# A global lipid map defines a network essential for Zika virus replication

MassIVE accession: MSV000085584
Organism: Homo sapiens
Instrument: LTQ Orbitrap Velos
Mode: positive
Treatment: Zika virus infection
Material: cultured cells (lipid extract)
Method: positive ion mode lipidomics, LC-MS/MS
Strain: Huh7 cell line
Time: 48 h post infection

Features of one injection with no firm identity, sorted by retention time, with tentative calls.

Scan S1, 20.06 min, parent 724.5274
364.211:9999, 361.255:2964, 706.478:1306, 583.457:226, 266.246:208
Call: Best ion formula, uncertain: C41H75NO7P+. This scan alone may not settle the call.

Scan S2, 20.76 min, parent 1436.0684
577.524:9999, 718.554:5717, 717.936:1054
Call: Best ion formula, uncertain: C78H153N2O16P2+. This ion alone may not settle the call. Much of the strong signal is not assigned to this ion.

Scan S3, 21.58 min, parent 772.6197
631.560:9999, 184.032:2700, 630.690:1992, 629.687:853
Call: Best ion formula, uncertain: C44H87NO7P+. (p = 0.55)

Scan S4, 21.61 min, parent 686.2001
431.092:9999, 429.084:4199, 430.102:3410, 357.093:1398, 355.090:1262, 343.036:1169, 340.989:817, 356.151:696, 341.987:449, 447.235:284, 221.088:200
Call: Likely siloxane background ion. This scan alone may not settle the call. (p = 0.93)

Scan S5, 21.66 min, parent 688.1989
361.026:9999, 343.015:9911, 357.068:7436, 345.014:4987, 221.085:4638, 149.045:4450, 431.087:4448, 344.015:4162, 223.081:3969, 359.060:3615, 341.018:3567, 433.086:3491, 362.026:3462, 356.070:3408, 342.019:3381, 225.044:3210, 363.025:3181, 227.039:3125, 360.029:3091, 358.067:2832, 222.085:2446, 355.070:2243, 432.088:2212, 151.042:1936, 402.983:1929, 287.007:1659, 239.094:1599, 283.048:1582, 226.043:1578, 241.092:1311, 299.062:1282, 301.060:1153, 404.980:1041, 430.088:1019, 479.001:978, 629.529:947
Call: Small ions: 149.045 C5H9O5+. Formula: undetermined. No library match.

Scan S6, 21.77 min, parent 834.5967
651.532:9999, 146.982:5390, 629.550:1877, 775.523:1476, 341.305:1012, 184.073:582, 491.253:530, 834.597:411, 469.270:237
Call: Best ion formula, uncertain: C46H86NNaO8P+. Class: Glycerophospholipids. (p = 0.59).
Assigned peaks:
146.982 C2H5NaO4P+
341.305 C21H41O3+
491.253 C25H41NaO6P+
629.550 C41H73O4+
775.523 C43H77NaO8P+ (loss of C3H9N)
834.597 precursor

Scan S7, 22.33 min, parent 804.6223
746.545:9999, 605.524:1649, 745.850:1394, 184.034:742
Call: Best ion formula, uncertain: C46H88NNaO6P+. This ion alone may not settle the call. (p = 0.70).
Assigned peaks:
746.545 C42H78NNaO6P+ (loss of C4H10)

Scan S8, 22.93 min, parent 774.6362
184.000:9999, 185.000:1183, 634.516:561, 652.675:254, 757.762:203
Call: A weak lead: PC O-36:1, C44H88NO7P, [M+H]+. (p = 0.59).
Assigned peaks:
184.000 C3H7NO6P+
185.000 C7H6O4P+
634.516 C35H73NO6P+

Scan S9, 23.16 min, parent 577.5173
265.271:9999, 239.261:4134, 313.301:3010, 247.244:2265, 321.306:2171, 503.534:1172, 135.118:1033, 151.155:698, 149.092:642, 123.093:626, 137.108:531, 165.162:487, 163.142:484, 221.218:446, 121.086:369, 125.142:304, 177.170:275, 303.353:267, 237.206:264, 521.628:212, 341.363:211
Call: Best ion formula, uncertain: C37H69O4+.

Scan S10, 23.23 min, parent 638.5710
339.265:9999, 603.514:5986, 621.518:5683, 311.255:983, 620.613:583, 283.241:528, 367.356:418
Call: Best ion formula, uncertain: C39H76NO5+. This scan alone may not settle the call. Much of the strong signal is not assigned to this ion.

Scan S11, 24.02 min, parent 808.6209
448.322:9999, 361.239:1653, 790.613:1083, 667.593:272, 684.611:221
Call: Ion formula C47H87NO7P+; adduct and structure open. This scan alone may not settle the call.

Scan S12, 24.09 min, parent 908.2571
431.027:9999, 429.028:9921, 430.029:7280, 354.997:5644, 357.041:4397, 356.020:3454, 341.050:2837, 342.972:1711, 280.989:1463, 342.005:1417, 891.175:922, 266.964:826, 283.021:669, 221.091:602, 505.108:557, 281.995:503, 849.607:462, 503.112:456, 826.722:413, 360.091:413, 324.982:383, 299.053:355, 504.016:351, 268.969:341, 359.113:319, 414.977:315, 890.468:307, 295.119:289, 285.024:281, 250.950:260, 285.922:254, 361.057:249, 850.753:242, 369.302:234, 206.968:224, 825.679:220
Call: Likely siloxane background ion. This scan alone may not settle the call. (p = 0.93)

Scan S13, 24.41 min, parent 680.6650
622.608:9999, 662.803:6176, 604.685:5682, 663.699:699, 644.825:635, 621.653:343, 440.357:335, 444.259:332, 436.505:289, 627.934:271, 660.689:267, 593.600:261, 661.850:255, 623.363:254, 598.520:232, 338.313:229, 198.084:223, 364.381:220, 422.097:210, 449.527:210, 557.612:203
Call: Likely inorganic or metal-containing ion. (p = 0.65)

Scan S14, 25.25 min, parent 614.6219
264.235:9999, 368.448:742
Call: Ion formula C42H80NO+; adduct and structure open. This scan alone may not settle the call. Much of the strong signal is not assigned to this ion.

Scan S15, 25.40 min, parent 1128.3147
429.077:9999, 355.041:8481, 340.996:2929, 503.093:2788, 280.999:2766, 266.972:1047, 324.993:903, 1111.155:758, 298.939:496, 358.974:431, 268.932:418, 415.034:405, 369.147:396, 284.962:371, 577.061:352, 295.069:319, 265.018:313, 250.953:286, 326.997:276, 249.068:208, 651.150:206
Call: Likely siloxane background ion. This scan alone may not settle the call. (p = 0.93)

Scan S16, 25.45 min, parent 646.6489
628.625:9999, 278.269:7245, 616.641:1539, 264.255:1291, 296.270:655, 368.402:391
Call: Ion formula C43H84NO2+; adduct and structure open. This scan alone may not settle the call. Much of the strong signal is not assigned to this ion.
